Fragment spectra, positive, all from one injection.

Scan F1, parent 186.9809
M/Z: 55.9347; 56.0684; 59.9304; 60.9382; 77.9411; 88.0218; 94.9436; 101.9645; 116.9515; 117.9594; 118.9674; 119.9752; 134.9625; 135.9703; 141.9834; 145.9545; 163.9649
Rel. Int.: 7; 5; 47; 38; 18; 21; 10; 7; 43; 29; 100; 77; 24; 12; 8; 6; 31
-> Reads as inorganic or metal-containing ion. RT 260 s. Collision energy 57.

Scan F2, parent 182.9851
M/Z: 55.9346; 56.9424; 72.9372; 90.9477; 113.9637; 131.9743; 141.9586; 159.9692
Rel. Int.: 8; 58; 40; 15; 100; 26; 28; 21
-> Reads as inorganic or metal-containing ion. RT 260 s. Collision energy 57.

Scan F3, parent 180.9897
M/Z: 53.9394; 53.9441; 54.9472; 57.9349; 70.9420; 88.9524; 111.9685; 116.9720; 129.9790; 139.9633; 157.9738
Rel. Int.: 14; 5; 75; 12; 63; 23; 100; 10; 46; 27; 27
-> Reads as inorganic or metal-containing ion. RT 257 s. Collision energy 57.

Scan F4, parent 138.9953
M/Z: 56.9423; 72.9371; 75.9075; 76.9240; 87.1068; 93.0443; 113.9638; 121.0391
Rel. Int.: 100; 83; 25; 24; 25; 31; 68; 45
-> Reads as inorganic or metal-containing ion. RT 261 s. Collision energy 57.

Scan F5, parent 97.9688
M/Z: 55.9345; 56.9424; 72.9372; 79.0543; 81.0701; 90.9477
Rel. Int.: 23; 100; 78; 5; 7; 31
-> Reads as inorganic or metal-containing ion. RT 262 s. Collision energy 57.

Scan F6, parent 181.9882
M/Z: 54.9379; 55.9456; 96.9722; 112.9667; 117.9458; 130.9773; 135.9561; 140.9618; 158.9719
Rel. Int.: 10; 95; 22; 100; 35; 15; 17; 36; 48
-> Reads as inorganic or metal-containing ion. RT 260 s. Collision energy 57.

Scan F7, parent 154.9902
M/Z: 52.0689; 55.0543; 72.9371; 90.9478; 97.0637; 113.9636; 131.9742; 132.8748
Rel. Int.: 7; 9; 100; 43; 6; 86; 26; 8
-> Reads as inorganic or metal-containing ion. RT 260 s. Collision energy 57.

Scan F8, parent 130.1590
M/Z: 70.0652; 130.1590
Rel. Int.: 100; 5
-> Ion formula C8H20N+; adduct and structure open. The spectrum may be mixed. RT 262 s. Collision energy 57.

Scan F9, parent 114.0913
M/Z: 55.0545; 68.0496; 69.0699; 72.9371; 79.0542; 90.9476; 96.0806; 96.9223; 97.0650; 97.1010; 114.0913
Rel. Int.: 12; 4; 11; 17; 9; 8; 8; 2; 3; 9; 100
label: C4H7+ (loss of C2H5NO); C4H6N+ (loss of C2H6O); C5H9+ (loss of CH3NO); -; C6H7+ (loss of H2O + NH3); -; C6H10N+ (loss of H2O); -; C6H9O+ (loss of NH3); -; precursor
-> Ion formula C6H12NO+; adduct and structure open. The spectrum may be mixed. RT 260 s. Collision energy 57.

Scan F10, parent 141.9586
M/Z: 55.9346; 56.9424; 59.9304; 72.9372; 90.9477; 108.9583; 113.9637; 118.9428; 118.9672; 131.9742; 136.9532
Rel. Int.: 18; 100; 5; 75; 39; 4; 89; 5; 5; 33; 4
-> Reads as inorganic or metal-containing ion. RT 260 s. Collision energy 57.

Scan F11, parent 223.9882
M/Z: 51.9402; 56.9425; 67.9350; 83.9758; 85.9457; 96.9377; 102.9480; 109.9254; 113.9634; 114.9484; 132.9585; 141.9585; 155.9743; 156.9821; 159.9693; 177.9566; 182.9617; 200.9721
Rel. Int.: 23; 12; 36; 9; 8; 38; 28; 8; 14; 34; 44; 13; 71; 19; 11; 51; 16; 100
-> Reads as inorganic or metal-containing ion. RT 258 s. Collision energy 57.

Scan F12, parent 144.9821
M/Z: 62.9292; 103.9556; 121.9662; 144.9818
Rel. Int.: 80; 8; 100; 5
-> Reads as inorganic or metal-containing ion. RT 259 s. Collision energy 57.

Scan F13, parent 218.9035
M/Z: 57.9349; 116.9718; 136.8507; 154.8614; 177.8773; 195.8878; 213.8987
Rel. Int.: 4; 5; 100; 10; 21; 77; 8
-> Reads as inorganic or metal-containing ion. RT 262 s. Collision energy 57.

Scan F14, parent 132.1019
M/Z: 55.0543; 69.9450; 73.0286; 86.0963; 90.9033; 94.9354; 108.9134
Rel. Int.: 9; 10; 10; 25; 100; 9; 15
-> C6H14NO2+; most likely C6H13NO2 as [M+H]+. No structure assigned. Much of the strong signal is not assigned to this ion. RT 258 s. Collision energy 57.

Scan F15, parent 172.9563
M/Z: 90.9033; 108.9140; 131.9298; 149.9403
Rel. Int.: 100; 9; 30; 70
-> Reads as inorganic or metal-containing ion. RT 259 s. Collision energy 57.

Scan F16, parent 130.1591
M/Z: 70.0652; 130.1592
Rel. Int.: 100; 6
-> Ion formula C8H20N+; adduct and structure open. The spectrum may be mixed. RT 257 s. Collision energy 57.

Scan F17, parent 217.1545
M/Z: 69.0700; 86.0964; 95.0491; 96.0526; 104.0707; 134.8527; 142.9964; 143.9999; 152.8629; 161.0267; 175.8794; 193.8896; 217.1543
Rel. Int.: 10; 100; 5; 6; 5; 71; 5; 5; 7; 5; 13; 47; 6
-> C10H21N2O3+; most likely C10H20N2O3 as [M+H]+. No structure assigned. Much of the strong signal is not assigned to this ion. RT 261 s. Collision energy 57.

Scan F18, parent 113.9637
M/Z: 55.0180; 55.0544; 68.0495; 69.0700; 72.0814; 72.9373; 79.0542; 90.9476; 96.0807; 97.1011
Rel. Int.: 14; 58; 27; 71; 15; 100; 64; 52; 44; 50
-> Likely iron adduct ion: FeC2H4NO+. A better scan would help confirm this. The spectrum may be mixed. RT 262 s. Collision energy 57.

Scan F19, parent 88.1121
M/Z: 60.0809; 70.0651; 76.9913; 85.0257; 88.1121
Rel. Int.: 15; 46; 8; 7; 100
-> Ion formula C5H14N+; adduct and structure open. A better scan would help confirm this. The spectrum may be mixed. RT 259 s. Collision energy 57.

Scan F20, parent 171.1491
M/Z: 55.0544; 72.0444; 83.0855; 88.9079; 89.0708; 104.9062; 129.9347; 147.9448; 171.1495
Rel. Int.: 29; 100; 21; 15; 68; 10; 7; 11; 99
label: C4H7+ (loss of C5H12N2O); C3H6NO+ (loss of C6H13N); C6H11+ from *C1CCCCC1; -; C3H9N2O+ (loss of C6H10); -; -; -; precursor
-> Likely 3-Cyclohexyl-1,1-dimethylurea, CN(C)C(=O)NC1CCCCC1 (C9H18N2O, [M+H]+). RT 259 s. Collision energy 57.
Candidates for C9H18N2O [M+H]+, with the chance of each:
- 3-Cyclohexyl-1,1-dimethylurea, CN(C)C(=O)NC1CCCCC1, p=71%
- none of these, p=29%

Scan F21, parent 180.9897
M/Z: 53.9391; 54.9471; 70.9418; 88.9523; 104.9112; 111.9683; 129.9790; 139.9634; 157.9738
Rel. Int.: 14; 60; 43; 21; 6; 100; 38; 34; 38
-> Reads as inorganic or metal-containing ion. RT 262 s. Collision energy 57.

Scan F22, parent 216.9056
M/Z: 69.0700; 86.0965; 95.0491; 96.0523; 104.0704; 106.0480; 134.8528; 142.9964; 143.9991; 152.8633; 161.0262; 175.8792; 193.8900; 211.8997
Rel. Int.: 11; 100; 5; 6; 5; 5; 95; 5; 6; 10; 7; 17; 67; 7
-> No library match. No confident formula. The spectrum may be mixed. RT 258 s. Collision energy 57.

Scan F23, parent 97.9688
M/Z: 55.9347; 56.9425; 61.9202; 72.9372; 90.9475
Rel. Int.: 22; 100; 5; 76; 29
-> Reads as inorganic or metal-containing ion. RT 258 s. Collision energy 57.

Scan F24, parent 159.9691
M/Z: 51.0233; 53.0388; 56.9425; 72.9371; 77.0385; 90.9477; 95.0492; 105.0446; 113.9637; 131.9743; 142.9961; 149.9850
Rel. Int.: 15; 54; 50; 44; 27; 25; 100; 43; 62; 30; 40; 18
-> Likely iron adduct ion: FeC3H6NO3+. RT 258 s. Collision energy 57.

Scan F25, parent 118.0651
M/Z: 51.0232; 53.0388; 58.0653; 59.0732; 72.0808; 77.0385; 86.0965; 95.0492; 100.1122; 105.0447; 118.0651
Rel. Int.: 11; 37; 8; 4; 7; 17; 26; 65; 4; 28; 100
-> Ion formula C8H8N+; adduct and structure open. RT 258 s. Collision energy 57.

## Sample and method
Sample origin: Homo sapiens; Rickettsia parkeri
Instrument: Thermo Q Exactive HF hybrid Orbitrap
Study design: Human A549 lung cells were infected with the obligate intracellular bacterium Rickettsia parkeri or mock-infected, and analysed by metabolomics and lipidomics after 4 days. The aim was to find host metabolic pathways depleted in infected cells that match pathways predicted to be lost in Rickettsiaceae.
Sample metadata: time: 4 days; treatment: Rickettsia parkeri infection; material: A549 cells; strain: A549; genotype: Rickettsia parkeri & human
Data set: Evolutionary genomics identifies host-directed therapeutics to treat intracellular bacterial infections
